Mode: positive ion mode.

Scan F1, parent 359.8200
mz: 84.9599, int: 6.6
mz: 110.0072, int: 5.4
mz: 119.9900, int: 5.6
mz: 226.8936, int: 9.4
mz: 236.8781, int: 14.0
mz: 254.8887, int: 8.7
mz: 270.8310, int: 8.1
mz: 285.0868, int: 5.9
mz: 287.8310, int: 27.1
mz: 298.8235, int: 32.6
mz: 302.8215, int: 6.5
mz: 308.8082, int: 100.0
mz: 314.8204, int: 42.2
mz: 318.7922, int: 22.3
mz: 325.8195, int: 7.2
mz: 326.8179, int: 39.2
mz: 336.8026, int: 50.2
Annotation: Reads as inorganic or metal-containing ion. RT 721 s.

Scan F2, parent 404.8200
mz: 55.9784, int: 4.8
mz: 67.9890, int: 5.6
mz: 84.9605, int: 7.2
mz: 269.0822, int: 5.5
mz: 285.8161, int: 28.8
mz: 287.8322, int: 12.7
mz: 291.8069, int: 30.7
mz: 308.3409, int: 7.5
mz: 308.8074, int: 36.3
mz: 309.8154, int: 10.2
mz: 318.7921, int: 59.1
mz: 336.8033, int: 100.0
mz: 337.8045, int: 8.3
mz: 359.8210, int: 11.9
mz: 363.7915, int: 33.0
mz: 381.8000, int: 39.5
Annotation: Reads as inorganic or metal-containing ion. RT 722 s.

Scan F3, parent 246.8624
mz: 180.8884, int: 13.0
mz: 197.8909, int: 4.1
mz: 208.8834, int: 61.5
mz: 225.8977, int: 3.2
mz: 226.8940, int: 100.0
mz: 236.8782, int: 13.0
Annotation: Reads as inorganic or metal-containing ion. RT 722 s.

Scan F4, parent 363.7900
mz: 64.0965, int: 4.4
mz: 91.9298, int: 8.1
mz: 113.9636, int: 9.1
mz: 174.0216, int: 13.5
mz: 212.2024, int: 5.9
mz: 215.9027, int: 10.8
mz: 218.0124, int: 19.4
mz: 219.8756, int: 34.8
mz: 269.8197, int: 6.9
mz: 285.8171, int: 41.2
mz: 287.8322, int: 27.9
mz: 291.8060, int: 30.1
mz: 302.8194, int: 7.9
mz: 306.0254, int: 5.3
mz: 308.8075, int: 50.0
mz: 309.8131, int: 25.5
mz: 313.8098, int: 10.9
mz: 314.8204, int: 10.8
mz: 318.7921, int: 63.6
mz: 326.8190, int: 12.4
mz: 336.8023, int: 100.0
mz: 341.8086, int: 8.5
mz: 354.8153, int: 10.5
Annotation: Reads as inorganic or metal-containing ion. RT 723 s.

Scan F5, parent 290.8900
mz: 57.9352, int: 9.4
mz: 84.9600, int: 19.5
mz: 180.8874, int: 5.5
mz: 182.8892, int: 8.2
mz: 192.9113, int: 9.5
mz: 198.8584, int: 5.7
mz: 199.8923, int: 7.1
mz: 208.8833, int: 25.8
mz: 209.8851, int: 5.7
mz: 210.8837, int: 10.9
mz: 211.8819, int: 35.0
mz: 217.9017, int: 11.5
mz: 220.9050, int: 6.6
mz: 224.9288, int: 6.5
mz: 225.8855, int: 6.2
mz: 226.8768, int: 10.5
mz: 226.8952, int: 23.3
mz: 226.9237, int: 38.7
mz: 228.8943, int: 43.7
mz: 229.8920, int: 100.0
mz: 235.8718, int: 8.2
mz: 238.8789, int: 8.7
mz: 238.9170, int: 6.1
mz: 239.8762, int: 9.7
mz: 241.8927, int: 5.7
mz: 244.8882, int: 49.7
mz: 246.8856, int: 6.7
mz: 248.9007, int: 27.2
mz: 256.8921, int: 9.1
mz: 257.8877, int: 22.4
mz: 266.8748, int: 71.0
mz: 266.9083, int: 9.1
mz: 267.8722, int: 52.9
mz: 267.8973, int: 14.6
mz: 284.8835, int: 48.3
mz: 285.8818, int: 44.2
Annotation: Reads as inorganic or metal-containing ion. RT 724 s.

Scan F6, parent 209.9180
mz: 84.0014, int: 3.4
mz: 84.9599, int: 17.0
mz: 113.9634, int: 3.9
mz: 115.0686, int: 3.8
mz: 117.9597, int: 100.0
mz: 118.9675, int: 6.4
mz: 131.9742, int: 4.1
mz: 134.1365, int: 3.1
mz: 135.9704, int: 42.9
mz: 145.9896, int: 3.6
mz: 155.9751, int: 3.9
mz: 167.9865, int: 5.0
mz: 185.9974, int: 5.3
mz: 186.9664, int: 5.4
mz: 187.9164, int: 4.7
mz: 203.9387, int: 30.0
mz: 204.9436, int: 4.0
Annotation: Reads as inorganic or metal-containing ion. RT 725 s.

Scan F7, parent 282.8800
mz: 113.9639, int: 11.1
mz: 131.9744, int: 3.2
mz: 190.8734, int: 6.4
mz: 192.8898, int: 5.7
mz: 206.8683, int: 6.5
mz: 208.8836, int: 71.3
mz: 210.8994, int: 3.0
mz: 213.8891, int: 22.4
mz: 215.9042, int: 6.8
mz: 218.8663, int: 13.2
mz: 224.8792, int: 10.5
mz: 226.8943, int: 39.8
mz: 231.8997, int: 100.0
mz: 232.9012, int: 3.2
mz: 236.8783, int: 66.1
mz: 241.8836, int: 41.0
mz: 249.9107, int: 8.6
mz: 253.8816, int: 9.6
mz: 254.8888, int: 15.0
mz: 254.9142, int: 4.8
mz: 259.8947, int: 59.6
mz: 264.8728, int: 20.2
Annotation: Reads as inorganic or metal-containing ion. RT 725 s.

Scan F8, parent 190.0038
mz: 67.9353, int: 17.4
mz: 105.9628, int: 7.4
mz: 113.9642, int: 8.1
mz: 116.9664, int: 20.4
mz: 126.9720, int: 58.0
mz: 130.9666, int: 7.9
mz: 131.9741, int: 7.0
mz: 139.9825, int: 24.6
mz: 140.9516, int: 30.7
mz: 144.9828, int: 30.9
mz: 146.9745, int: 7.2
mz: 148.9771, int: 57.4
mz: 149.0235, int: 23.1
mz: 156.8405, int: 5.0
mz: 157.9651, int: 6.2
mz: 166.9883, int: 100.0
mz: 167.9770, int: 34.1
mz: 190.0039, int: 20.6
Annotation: Reads as inorganic or metal-containing ion. RT 726 s.

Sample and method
Organism or sample type: Mus musculus
Instrument: Q Exactive
Run details: method: reverse phase C18, positive ESI, Q Exactive; material: colon; extract: methanol-water (1:1)
Title: ABX 3D Mouse Plates 1-16
Repository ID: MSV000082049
